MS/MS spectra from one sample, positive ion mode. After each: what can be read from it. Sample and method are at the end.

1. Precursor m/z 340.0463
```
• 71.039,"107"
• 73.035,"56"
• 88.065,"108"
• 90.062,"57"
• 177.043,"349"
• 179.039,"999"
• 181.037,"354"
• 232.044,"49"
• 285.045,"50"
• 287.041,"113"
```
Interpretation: Ranked ion formulas (unconfirmed): C12H15NNaO7S+ 0.24. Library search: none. It comes off at 0.3 min.

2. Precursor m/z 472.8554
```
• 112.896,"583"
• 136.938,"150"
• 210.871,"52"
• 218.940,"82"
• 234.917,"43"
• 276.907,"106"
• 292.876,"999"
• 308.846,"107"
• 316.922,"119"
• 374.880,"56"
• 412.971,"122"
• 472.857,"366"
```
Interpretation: Reads as inorganic or metal-containing ion. It comes off at 0.4 min.

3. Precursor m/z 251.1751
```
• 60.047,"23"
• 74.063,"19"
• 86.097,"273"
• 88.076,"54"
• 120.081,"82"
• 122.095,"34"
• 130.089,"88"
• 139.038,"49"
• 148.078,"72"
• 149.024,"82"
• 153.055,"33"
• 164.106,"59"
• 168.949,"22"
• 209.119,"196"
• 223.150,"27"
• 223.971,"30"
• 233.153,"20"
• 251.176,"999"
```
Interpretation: [M+H]+ of C14H22N2O2; a weak lead is Lidocaine-N-Oxide, CC[N+]([O-])(CC)CC(=O)Nc1c(C)cccc1C or something close to it. It comes off at 0.5 min.

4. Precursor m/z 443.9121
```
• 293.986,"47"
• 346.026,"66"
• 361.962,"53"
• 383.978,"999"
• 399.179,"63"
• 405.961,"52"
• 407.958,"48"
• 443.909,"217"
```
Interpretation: Reads as inorganic or metal-containing ion. It comes off at 0.5 min.

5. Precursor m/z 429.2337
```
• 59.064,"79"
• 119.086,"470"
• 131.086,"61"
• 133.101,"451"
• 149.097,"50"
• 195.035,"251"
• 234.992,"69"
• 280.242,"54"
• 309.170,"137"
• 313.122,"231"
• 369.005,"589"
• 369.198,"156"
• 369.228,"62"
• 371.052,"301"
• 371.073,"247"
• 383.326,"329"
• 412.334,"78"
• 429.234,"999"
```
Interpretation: By mass alone: 131.086 C10H11+, 119.086 C9H11+. No confident formula. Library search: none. It comes off at 0.8 min.

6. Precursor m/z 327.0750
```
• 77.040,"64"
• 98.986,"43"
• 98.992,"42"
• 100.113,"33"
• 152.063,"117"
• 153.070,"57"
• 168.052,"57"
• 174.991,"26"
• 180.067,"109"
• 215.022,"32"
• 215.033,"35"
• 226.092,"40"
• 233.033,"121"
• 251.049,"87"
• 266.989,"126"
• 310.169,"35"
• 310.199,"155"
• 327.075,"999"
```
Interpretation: By mass alone: 100.113 C6H14N+, 77.040 C6H5+. No confident formula. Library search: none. It comes off at 0.9 min.

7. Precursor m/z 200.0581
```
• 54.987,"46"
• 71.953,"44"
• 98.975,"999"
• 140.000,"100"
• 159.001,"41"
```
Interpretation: Reads as calcium adduct ion (CaC7H14NO3+). It comes off at 1.1 min.

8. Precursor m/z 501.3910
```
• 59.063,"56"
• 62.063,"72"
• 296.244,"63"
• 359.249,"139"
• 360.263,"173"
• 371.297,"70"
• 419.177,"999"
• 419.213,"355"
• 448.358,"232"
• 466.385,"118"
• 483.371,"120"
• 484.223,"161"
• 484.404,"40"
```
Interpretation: Best ion formula, uncertain: C32H53O4+. This scan alone may not settle the call. It comes off at 1.1 min.

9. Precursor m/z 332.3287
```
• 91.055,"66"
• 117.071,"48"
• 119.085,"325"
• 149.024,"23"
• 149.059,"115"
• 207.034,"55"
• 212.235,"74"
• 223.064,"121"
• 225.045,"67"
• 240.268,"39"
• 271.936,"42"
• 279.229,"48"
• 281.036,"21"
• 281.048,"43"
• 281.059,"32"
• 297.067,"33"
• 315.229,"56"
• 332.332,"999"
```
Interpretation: Best ion formula, uncertain: C23H42N+. This scan alone may not settle the call. It comes off at 1.3 min.

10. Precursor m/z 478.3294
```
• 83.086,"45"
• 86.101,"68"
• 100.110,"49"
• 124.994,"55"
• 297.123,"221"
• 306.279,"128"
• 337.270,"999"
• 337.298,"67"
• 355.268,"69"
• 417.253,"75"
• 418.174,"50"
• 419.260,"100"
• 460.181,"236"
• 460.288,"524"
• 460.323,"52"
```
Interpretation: Best ion formula, uncertain: C24H49NO6P+. This spectrum alone may not be enough to confirm it. It comes off at 1.6 min.

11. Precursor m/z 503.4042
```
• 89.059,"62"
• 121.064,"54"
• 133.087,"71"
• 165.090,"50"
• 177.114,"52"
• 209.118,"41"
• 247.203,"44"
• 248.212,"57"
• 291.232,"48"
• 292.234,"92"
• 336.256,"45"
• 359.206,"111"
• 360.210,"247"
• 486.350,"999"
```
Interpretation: By mass alone: 133.087 C6H13O3+, 89.059 C4H9O2+. No confident formula. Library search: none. It comes off at 1.6 min.

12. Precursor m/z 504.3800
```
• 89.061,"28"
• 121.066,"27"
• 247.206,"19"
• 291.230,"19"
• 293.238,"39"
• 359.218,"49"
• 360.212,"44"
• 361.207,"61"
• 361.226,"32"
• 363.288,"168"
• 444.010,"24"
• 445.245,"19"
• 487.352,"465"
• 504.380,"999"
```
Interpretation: Ranked ion formulas (unconfirmed): C29H50N3O4+ 0.50. Under C29H50N3O4+: fragment formulas: 487.352 C29H47N2O4+, 291.230 C14H31N2O4+, 247.206 C17H27O+. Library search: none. It comes off at 1.6 min.

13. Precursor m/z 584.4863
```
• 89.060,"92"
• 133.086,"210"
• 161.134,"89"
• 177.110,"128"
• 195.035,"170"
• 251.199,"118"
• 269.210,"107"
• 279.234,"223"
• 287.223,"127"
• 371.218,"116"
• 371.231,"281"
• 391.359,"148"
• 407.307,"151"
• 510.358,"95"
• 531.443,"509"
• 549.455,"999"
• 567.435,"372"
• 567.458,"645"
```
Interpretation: By mass alone: 89.060 C4H9O2+. No confident formula. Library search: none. It comes off at 2.1 min.

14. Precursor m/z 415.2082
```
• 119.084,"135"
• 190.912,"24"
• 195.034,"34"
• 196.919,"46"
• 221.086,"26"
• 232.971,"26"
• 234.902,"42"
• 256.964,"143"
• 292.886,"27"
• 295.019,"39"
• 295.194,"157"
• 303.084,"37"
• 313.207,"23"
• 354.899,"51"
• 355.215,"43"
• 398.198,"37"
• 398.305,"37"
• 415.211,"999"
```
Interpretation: Best ion formula, uncertain: C22H32NaO6+. It comes off at 2.2 min.

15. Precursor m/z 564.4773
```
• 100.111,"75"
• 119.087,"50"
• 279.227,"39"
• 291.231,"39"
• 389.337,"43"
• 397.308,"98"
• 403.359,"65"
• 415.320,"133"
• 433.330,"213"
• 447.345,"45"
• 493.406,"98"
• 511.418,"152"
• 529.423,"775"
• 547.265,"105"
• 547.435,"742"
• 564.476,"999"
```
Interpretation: By mass alone: 119.087 C9H11+, 100.111 C6H14N+. No confident formula. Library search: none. It comes off at 2.2 min.

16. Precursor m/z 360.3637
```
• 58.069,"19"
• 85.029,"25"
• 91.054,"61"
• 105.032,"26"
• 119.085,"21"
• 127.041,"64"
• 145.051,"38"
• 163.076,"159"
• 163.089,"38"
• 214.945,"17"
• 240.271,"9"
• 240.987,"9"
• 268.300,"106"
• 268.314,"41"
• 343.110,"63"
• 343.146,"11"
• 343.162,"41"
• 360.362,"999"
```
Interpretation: By mass alone: 91.054 C7H7+, 85.029 C4H5O2+. No confident formula. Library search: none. It comes off at 2.4 min.

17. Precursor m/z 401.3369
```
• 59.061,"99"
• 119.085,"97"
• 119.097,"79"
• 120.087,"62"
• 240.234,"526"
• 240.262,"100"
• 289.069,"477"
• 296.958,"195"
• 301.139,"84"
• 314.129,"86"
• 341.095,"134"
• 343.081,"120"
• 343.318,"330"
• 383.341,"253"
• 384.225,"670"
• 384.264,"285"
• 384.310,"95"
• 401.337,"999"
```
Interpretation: Mass differences fit NH3 to 384.310. By mass alone: 59.061 C2H7N2+. No confident formula. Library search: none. It comes off at 2.4 min.

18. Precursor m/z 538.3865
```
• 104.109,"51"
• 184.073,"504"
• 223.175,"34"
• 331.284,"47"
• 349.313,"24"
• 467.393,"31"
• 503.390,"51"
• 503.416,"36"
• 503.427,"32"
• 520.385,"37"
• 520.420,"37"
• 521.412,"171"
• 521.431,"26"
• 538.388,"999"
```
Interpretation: Composition C27H57NO7P+; not identified further. This scan alone may not settle the call. It comes off at 2.7 min.

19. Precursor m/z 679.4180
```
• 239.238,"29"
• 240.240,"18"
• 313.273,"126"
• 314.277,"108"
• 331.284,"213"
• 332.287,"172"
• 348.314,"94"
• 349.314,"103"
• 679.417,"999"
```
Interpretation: Best ion formula, uncertain: C39H60NaO8+. This ion alone may not settle the call. It comes off at 2.8 min.

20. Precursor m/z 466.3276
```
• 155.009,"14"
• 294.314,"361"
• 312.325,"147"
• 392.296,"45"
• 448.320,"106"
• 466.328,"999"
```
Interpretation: Mass differences fit H2O to 448.320. Best ion formula, uncertain: C23H49NO6P+. This scan alone may not settle the call. It comes off at 3.0 min.

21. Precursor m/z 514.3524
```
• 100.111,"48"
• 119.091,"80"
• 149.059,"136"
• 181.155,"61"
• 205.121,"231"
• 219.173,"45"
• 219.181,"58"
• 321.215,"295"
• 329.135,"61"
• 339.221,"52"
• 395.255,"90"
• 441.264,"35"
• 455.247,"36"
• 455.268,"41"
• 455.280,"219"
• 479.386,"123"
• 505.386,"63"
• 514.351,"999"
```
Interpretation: Mass differences fit C3H9N to 455.280. Best ion formula, uncertain: C31H48NO5+. This spectrum alone may not be enough to confirm it. It comes off at 3.0 min.

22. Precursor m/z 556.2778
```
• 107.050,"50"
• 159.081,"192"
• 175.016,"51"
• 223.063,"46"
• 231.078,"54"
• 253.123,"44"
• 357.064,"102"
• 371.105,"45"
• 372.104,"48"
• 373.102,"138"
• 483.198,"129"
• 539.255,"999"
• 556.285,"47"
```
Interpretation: Mass differences fit NH3 to 539.255. Ranked ion formulas (unconfirmed): C30H39FN3O6+ 0.15; C31H39N3NaO5+ 0.12. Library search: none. It comes off at 3.0 min.

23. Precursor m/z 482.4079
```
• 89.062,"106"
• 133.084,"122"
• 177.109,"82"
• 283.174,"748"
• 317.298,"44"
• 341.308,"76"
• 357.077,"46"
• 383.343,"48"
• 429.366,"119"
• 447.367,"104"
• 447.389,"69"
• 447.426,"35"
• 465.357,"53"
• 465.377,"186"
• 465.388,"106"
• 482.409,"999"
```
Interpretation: Best ion formula, uncertain: C25H56NO7+. This scan alone may not settle the call. It comes off at 3.1 min.

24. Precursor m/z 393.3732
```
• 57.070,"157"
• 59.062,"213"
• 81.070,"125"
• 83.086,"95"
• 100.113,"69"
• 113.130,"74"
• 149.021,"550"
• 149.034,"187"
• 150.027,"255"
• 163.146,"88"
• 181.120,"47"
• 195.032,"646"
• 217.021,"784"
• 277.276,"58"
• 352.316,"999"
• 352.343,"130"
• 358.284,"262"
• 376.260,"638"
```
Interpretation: By mass alone: 100.113 C6H14N+, 83.086 C6H11+, 81.070 C6H9+, 57.070 C4H9+. No confident formula. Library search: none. It comes off at 3.3 min.

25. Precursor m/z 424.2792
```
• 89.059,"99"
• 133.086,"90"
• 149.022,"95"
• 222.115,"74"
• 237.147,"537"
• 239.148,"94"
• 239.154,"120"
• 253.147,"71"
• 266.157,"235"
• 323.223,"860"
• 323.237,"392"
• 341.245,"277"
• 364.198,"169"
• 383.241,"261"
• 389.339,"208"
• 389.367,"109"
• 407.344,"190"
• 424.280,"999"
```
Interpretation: By mass alone: 89.059 C4H9O2+. Ranked ion formulas (unconfirmed): C22H38N3O5+ 0.11. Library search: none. It comes off at 3.4 min.

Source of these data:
Species: Homo sapiens
Material: fasted plasma
Clinical group: healthy control
Method: positive mode QTOF
Project: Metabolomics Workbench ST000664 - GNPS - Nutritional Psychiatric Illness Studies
